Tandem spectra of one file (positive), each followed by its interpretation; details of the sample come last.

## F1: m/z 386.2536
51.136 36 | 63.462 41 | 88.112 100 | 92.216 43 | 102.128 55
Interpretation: Best ion formula, uncertain: C20H36NO6+. This scan alone may not settle the call. The spectrum may be mixed. RT = 13.5 min Collision energy 30.
Assigned peaks: 102.128: C6H16N+ | 88.112: C5H14N+

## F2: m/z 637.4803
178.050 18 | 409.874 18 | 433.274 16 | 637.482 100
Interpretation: The ion is C39H66NaO5+. This ion alone may not settle the call. RT = 13.5 min Collision energy 30.

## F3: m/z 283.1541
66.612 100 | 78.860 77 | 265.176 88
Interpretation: Best ion formula, uncertain: C15H23O5+. This scan alone may not settle the call. Much of the strong signal is not assigned to this ion. The spectrum may be mixed. RT = 13.5 min Collision energy 30.

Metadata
Source: Caenorhabditis elegans
Instrument: Thermo Orbitrap ID-X Tribrid
This injection: medium: NGM plates with OP50, 51 mM NaCl; material: whole worms (day 1 adults); time: day 1 adult; genotype: wild type; method: positive mode lipidomics, C18; sample source: C.Elegans tissue
Title: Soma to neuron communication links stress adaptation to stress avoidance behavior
